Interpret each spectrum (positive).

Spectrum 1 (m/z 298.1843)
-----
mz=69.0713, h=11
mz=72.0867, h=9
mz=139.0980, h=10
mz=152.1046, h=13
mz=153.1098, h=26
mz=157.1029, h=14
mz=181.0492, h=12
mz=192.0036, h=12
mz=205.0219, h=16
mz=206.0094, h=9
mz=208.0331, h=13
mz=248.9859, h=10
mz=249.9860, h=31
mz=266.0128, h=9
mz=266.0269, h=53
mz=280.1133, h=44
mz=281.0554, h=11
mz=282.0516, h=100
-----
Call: Best ion formula, uncertain: C15H25N2O4+. What was isolated is the M+1 isotope of that ion. Elutes at 864 s.

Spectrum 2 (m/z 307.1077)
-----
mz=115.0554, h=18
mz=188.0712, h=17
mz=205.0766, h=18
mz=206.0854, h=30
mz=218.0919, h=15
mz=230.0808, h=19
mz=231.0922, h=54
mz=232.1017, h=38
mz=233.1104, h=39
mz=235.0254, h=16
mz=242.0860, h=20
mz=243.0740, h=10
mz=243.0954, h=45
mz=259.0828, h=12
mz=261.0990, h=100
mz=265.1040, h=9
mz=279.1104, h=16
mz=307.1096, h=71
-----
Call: Ion C18H15N2O3+, likely [M+H]+ of C18H14N2O3; structure open. Elutes at 864 s.

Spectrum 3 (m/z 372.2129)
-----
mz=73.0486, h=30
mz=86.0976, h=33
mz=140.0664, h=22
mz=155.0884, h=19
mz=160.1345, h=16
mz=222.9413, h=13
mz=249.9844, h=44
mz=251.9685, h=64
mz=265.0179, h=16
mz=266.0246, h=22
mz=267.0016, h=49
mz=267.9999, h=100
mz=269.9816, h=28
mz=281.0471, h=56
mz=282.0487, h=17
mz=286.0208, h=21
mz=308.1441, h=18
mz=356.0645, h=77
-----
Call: Small ions: 160.1345 C8H18NO2+, 86.0976 C5H12N+. Elutes at 864 s.

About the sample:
Source given for the study: vinegar
Acquired on: Agilent 5977B,  TripleTOF5600
Material: commercial vinegar
Title: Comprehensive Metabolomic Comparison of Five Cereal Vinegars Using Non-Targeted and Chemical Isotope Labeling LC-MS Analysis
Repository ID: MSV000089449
